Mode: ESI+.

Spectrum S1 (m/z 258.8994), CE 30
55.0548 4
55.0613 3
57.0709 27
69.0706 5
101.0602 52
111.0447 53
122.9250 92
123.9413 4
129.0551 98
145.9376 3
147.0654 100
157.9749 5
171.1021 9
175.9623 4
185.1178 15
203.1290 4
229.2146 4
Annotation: Not annotated. The spectrum may be mixed. Observed at 39.9 min.

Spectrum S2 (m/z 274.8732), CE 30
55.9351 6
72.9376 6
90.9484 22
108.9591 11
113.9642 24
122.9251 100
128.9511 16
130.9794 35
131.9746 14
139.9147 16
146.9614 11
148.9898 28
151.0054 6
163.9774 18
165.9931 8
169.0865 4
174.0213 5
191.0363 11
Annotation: Reads as inorganic or metal-containing ion. Confidence 0.80. Observed at 39.9 min.

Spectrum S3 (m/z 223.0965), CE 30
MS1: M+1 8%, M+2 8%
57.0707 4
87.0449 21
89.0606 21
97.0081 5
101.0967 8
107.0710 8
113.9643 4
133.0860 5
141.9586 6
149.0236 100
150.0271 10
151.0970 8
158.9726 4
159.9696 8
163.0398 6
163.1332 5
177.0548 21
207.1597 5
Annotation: [M+H]+ of C12H14O4, probably Diethyl phthalate, CCOC(=O)c1ccccc1C(=O)OCC. Likely class: Benzene and substituted derivatives. Confidence 0.85. Observed at 40.0 min.
Peak formulas, by exact mass: 57.0707 C4H9+; 87.0449 C4H7O2+; 89.0606 C4H9O2+; 107.0710 C4H11O3+; 149.0236 C8H5O3+ (loss of C4H10O); 163.0398 C9H7O3+ (loss of C3H8O); 177.0548 C10H9O3+ (loss of C2H6O)
Chance of each structure for C12H14O4 [M+H]+: Diethyl phthalate, CCOC(=O)c1ccccc1C(=O)OCC (0.85); something else (0.15)

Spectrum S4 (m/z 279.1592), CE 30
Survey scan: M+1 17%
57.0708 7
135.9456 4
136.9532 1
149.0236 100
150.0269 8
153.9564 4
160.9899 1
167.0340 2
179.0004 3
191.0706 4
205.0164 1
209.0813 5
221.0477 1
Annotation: Tentatively Dibutyl phthalate, CCCCOC(=O)c1ccccc1C(=O)OCCCC or a related isomer (C16H22O4, [M+H]+). Likely class: Benzene and substituted derivatives. Confidence 0.54. Observed at 40.0 min.
Peak formulas, by exact mass: 57.0708 C4H9+; 149.0236 C8H5O3+; 209.0813 C11H13O4+ (loss of C5H10)
Chance of each structure for C16H22O4 [M+H]+: Dibutyl phthalate, CCCCOC(=O)c1ccccc1C(=O)OCCCC (0.54); Diisobutyl phthalate, CC(C)COC(=O)c1ccccc1C(=O)OCC(C)C (0.11); something else (0.35)

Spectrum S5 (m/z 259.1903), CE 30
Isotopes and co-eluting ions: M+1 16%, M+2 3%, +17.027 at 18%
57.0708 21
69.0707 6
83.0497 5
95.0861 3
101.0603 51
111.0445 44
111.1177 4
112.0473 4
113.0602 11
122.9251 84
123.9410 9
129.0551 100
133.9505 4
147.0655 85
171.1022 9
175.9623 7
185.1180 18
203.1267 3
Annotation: Likely formula C14H26O4 ([M+H]+, ion C14H27O4+). Likely class: Fatty Acyls. Confidence 0.96. Observed at 40.0 min.
Peak formulas, by exact mass: 57.0708 C4H9+; 69.0707 C5H9+; 83.0497 C5H7O+; 101.0603 C5H9O2+; 111.0445 C6H7O2+; 111.1177 C8H15+; 113.0602 C6H9O2+; 129.0551 C6H9O3+; 147.0655 C6H11O4+; 171.1022 C9H15O3+ (loss of C5H12O); 185.1180 C10H17O3+ (loss of C4H10O)
Chance of each structure for C14H26O4 [M+H]+: dibutyladipate, CCCCOC(=O)CCCCC(=O)OCCCC (0.30); Diisobutyl adipate, CC(C)COC(=O)CCCCC(=O)OCC(C)C (0.19); something else (0.51)

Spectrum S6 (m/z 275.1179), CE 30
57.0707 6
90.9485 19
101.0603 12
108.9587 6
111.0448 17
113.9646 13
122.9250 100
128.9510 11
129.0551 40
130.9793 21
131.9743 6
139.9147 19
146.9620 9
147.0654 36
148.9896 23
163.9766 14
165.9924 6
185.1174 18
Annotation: Likely iron adduct ion: FeC12H24N2Na+. Confidence 0.88. The spectrum may be mixed. Observed at 40.0 min.

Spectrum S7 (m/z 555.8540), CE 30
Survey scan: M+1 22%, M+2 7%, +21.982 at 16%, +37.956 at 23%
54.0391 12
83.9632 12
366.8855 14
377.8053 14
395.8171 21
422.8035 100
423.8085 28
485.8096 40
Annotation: Reads as inorganic or metal-containing ion. Confidence 0.80. Observed at 40.1 min.

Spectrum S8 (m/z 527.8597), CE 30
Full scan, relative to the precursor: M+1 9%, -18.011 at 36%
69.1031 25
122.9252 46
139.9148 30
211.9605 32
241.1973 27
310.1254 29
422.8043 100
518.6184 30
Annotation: Reads as inorganic or metal-containing ion. Confidence 0.65. Observed at 40.1 min.

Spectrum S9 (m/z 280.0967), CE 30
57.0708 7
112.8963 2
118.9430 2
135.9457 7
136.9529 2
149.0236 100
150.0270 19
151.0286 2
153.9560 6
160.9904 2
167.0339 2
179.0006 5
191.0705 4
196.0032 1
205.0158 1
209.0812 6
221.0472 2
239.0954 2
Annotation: Candidate ion formulas, none certain: C17H14NO3+ (score 0.74, explains 35%). The first would be C17H13NO3 as [M+H]+. The spectrum may be mixed. Observed at 40.1 min.

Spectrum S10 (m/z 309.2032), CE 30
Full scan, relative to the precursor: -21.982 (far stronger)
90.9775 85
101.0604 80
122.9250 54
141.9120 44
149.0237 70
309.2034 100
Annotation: Ion formula probably C16H30NaO4+. Another ion of the same compound would help confirm this. Observed at 40.1 min.

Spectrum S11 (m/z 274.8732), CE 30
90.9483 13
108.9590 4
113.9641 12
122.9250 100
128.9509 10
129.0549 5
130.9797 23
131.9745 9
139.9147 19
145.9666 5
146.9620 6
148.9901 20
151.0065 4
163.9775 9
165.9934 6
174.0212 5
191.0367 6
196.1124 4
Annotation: Reads as inorganic or metal-containing ion. Confidence 0.80. Observed at 40.2 min.

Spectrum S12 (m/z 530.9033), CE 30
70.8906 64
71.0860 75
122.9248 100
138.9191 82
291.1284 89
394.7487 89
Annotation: Reads as inorganic or metal-containing ion. Confidence 0.65. Observed at 40.2 min.

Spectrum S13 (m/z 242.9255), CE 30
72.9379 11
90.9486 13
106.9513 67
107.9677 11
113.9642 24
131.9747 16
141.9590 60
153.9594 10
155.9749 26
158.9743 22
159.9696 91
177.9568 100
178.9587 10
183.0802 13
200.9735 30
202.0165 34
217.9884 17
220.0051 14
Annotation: Reads as inorganic or metal-containing ion. Confidence 0.80. Observed at 40.2 min.

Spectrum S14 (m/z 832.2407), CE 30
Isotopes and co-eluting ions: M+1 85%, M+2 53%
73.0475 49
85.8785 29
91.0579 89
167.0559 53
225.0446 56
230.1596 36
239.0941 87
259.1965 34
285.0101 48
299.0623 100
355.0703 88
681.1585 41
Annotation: Reads as siloxane background ion. Confidence 0.95. Observed at 40.2 min.

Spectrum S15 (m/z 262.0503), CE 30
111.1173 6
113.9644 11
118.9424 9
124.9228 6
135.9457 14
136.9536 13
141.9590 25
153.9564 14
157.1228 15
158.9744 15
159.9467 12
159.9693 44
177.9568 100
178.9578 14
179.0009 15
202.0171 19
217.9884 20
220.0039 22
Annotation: Likely iron adduct ion: FeC9H18O5+. Confidence 0.86. Observed at 40.3 min.

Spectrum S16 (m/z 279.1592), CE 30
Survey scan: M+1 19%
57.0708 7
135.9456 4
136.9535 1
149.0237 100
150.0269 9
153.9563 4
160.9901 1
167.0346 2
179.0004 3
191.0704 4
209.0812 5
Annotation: Tentatively Dibutyl phthalate, CCCCOC(=O)c1ccccc1C(=O)OCCCC or a related isomer (C16H22O4, [M+H]+). Likely class: Benzene and substituted derivatives. Confidence 0.55. Observed at 40.3 min.
Peak formulas, by exact mass: 57.0708 C4H9+; 149.0237 C8H5O3+; 209.0812 C11H13O4+ (loss of C5H10)
Chance of each structure for C16H22O4 [M+H]+: Dibutyl phthalate, CCCCOC(=O)c1ccccc1C(=O)OCCCC (0.55); Diisobutyl phthalate, CC(C)COC(=O)c1ccccc1C(=O)OCC(C)C (0.11); something else (0.34)

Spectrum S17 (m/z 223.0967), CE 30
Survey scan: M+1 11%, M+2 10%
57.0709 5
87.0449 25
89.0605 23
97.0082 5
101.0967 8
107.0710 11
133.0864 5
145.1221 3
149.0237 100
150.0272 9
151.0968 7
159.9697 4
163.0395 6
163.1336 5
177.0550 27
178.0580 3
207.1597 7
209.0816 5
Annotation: [M+H]+ of C12H14O4, probably Diethyl phthalate, CCOC(=O)c1ccccc1C(=O)OCC. Likely class: Benzene and substituted derivatives. Confidence 0.85. Observed at 40.3 min.
Peak formulas, by exact mass: 57.0709 C4H9+; 87.0449 C4H7O2+; 89.0605 C4H9O2+; 107.0710 C4H11O3+; 149.0237 C8H5O3+ (loss of C4H10O); 163.0395 C9H7O3+ (loss of C3H8O); 177.0550 C10H9O3+ (loss of C2H6O); 209.0816 C11H13O4+ (loss of CH2)
Chance of each structure for C12H14O4 [M+H]+: Diethyl phthalate, CCOC(=O)c1ccccc1C(=O)OCC (0.85); something else (0.15)

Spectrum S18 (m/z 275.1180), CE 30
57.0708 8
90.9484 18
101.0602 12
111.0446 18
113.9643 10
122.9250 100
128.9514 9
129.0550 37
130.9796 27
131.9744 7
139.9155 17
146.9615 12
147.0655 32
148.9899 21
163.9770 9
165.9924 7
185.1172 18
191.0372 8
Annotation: Likely iron adduct ion: FeC12H24N2Na+. Confidence 0.88. The spectrum may be mixed. Observed at 40.4 min.

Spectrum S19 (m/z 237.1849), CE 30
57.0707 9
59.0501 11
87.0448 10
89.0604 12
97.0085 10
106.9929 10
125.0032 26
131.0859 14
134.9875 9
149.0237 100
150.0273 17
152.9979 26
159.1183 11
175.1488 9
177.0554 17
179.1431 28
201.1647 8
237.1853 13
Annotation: Likely formula C15H24O2 ([M+H]+, ion C15H25O2+). Some main peaks are unassigned, so the spectrum may be mixed. The spectrum may be mixed. Observed at 40.4 min.

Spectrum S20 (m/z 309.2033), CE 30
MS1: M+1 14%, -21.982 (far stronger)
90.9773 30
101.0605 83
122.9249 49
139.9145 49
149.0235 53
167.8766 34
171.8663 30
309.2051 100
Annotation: Ion formula probably C16H30NaO4+. Another ion of the same compound would help confirm this. Observed at 40.4 min.

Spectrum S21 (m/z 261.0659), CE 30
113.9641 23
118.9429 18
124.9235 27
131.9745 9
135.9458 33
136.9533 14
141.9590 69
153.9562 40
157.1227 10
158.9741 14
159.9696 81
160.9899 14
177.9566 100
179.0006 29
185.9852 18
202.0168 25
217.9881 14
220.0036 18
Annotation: Not annotated. Observed at 40.4 min.

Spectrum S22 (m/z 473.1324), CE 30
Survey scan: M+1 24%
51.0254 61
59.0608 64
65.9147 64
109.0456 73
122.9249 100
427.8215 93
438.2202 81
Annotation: Ion formula C21H26KN2O8+; adduct and structure open. Another ion of the same compound would help confirm this. Some main peaks are unassigned, so the spectrum may be mixed. Observed at 40.4 min.

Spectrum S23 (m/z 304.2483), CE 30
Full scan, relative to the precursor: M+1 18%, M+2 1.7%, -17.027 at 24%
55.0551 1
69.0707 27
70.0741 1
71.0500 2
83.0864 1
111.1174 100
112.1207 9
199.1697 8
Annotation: [M+NH4]+ of C16H30O4, probably 2,2,4-Trimethyl-1,3-pentadienol diisobutyrate, CC(C)C(=O)OCC(C)(C)C(OC(=O)C(C)C)C(C)C. Likely class: Carboxylic acids and derivatives. Confidence 0.87. Observed at 40.5 min.
Peak formulas, by exact mass: 69.0707 C5H9+; 111.1174 C8H15+; 199.1697 C12H23O2+
Chance of each structure for C16H30O4 [M+NH4]+: 2,2,4-Trimethyl-1,3-pentadienol diisobutyrate, CC(C)C(=O)OCC(C)(C)C(OC(=O)C(C)C)C(C)C (0.87); (3-butanoyloxy-2,2,4-trimethylpentyl) butanoate, CCCC(=O)OCC(C)(C)C(OC(=O)CCC)C(C)C (0.04); something else (0.09)

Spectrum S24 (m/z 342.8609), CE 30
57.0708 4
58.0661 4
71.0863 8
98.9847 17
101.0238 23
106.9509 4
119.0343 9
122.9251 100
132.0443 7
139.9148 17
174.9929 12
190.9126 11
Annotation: Not annotated. Observed at 40.5 min.

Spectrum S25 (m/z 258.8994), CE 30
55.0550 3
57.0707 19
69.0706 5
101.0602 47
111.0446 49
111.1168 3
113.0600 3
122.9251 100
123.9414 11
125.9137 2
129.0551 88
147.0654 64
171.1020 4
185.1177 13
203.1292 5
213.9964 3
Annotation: Unknown. The spectrum may be mixed. Observed at 40.5 min.

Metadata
Organism listed for the study: Reticulitermes speratus
Acquired on: Q Exactive
Sample: tissue: Queen food; isolate: QF_MT548; organism: Reticulitermes speratus
